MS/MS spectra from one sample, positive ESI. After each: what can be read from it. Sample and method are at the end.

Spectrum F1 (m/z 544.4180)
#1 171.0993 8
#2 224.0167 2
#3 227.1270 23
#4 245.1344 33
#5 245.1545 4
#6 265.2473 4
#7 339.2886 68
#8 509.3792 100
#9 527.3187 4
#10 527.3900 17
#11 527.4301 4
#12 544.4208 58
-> Losses from the precursor: NH3 to 527.3900, H2O + NH3 to 509.3792. Retention 154 s.

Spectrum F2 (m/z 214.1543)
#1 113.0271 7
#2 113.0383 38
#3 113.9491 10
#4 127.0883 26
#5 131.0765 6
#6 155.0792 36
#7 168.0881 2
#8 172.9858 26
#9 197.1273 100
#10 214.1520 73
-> Losses from the precursor: NH3 to 197.1273. Retention 176 s.

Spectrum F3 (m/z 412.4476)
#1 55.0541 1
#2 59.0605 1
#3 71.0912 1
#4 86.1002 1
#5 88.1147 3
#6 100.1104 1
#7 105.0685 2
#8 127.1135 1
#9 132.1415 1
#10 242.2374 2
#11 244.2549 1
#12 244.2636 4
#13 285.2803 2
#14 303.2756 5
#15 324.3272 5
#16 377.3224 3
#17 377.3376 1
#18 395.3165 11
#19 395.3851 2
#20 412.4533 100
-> Fragments with one fitting formula: 59.0605 C2H7N2+, 55.0541 C4H7+. Retention 182 s.

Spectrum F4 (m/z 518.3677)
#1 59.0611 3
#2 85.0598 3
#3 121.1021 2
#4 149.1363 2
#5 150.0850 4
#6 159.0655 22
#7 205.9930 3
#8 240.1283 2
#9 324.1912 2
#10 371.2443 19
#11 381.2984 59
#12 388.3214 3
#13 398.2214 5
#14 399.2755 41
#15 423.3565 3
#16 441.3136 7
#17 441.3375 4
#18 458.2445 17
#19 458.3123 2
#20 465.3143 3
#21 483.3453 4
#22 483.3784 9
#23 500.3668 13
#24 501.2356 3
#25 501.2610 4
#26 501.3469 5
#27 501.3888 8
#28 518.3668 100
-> Ranked ion formulas (unconfirmed): C27H52NO8+ (score 0.21, explains 41%). Retention 190 s.

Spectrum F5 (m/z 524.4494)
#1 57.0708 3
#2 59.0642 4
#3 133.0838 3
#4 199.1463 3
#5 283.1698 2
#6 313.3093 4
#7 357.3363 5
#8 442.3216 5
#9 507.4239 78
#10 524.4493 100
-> Losses from the precursor: NH3 to 507.4239. Ranked ion formulas (unconfirmed): C32H62NO2S+ (score 0.62, explains 51%). If C32H62NO2S+: main product ions: 507.4239 C32H59O2S+, 313.3093 C20H41O2+. Retention 211 s.

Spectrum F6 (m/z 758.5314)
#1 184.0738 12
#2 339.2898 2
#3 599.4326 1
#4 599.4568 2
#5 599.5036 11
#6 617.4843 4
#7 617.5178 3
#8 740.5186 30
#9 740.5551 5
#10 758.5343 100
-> Tentative composition C41H77NO9P+. Retention 269 s.
Peak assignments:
  m/z 758.5343 precursor
  m/z 740.5186 C41H75NO8P+ loss of H2O
  m/z 599.5036 C39H67O4+
  m/z 599.4568 C38H64O3P+
  m/z 339.2898 C21H39O3+
  m/z 184.0738 C5H15NO4P+

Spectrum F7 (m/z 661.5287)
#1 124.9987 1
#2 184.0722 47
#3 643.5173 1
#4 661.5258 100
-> Composition C36H74N2O6P+; not identified further. Retention 280 s.

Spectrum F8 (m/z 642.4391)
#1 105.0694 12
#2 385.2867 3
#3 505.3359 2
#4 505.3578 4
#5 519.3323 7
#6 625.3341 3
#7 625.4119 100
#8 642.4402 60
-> Tentative composition C38H60NO7+. Retention 299 s.
Candidates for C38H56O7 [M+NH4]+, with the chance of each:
  0.10 CCCCCCCCCCCCCCCC(=O)OCC(O)C1OC(c2ccc(C)cc2)OC2COC(c3ccc(C)cc3)OC21 (in silico)
  0.90 other
Peak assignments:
  m/z 642.4402 precursor
  m/z 625.4119 C38H57O7+ loss of NH3
  m/z 519.3323 C30H47O7+
  m/z 105.0694 C8H9+

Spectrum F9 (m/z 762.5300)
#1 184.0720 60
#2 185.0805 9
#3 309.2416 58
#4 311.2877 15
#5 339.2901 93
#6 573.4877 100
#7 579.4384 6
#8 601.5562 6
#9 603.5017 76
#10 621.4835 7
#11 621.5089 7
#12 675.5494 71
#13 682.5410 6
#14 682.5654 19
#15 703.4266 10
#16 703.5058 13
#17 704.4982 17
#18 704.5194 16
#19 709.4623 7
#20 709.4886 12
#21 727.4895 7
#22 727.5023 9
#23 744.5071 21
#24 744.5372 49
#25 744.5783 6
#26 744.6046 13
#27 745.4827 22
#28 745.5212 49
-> Composition C40H77NO10P+; not identified further. Likely class: Glycerophospholipids. This scan alone may not settle the call. Retention 303 s.
Peak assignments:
  m/z 745.5212 C40H76NO9P+•
  m/z 727.4895 C40H72O9P+ loss of H2O + NH3
  m/z 704.5194 C38H75NO8P+ loss of C2H2O2
  m/z 682.5654 C40H76NO7+ loss of HPO3
  m/z 621.5089 C38H69O6+
  m/z 621.4835 C34H70O7P+
  m/z 573.4877 C37H65O4+
  m/z 339.2901 C21H39O3+
  m/z 309.2416 C19H33O3+
  m/z 185.0805 C9H13O4+
  m/z 184.0720 C9H12O4+•

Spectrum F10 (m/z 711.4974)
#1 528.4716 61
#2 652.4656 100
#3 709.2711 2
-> Tentative composition C42H67N2O7+. Another ion of the same compound would help confirm this. Retention 325 s.

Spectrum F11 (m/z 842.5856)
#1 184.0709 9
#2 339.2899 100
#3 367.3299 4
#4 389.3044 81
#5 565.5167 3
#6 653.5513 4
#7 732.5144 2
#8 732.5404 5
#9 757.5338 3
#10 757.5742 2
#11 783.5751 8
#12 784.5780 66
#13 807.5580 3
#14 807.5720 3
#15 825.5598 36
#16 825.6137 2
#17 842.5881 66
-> Tentative composition C46H85NO10P+. Retention 359 s.
Peak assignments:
  m/z 842.5881 precursor
  m/z 825.5598 C46H82O10P+ loss of NH3
  m/z 389.3044 C25H41O3+
  m/z 339.2899 C21H39O3+

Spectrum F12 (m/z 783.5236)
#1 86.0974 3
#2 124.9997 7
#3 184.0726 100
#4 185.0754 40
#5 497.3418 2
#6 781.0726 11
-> Likely the lipid PC 34:6;O (C42H72NO9P, [M+NH4]+). Retention 369 s.
Peak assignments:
  m/z 184.0726 C5H15NO4P+
  m/z 124.9997 C2H6O4P+

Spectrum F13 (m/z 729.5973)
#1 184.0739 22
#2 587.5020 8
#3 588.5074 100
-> Ranked ion formulas (unconfirmed): C41H81N2O8+ (score 0.12, explains 90%). Retention 374 s.

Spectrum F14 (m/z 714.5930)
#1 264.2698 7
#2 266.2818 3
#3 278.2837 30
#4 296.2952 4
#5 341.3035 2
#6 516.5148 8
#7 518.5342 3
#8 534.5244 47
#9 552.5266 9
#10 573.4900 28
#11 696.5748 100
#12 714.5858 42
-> A weak lead: HexCer 35:1;O2, C41H79NO8, [M+H]+. Retention 383 s.
Peak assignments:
  m/z 714.5858 precursor
  m/z 696.5748 C41H78NO7+ loss of H2O
  m/z 534.5244 C35H68NO2+
  m/z 516.5148 C35H66NO+
  m/z 278.2837 C19H36N+
  m/z 264.2698 C18H34N+

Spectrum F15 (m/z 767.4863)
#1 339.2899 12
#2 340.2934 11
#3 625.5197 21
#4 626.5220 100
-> Tentative composition C42H72O10P+. Retention 389 s.
Peak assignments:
  m/z 625.5197 C41H69O4+
  m/z 339.2899 C21H39O3+

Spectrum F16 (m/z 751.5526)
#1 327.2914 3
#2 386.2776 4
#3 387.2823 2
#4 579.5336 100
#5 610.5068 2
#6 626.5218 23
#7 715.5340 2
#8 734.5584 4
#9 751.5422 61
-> Tentative composition C40H80O10P+. Retention 391 s.
Peak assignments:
  m/z 751.5422 precursor
  m/z 579.5336 C37H71O4+

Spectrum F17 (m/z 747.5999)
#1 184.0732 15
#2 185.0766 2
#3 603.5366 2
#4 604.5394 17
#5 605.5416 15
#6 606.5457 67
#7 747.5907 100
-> Ranked ion formulas (unconfirmed): C41H84N2O7P+ (score 0.43, explains 100%). Retention 417 s.

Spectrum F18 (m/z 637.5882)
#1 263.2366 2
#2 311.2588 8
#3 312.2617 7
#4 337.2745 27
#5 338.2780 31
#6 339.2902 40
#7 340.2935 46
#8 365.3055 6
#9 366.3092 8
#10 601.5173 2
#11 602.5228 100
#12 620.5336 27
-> Tentative composition C39H77N2O4+. Some main peaks are unassigned, so the spectrum may be mixed. Retention 462 s.

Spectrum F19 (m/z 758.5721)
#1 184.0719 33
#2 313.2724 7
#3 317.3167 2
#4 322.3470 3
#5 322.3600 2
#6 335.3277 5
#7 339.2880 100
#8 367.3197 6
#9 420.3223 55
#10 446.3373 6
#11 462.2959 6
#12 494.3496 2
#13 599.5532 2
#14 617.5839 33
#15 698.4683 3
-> Likely the lipid PC 34:2 (C42H80NO8P, [M+H]+). Retention 485 s.
Peak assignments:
  m/z 617.5839 C41H77O3+
  m/z 462.2959 C23H45NO6P+
  m/z 446.3373 C24H49NO4P+
  m/z 420.3223 C22H47NO4P+
  m/z 367.3197 C23H43O3+
  m/z 339.2880 C21H39O3+
  m/z 313.2724 C19H37O3+

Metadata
Run type: pooled QC
Method: positive mode QTOF lipidomics
Project: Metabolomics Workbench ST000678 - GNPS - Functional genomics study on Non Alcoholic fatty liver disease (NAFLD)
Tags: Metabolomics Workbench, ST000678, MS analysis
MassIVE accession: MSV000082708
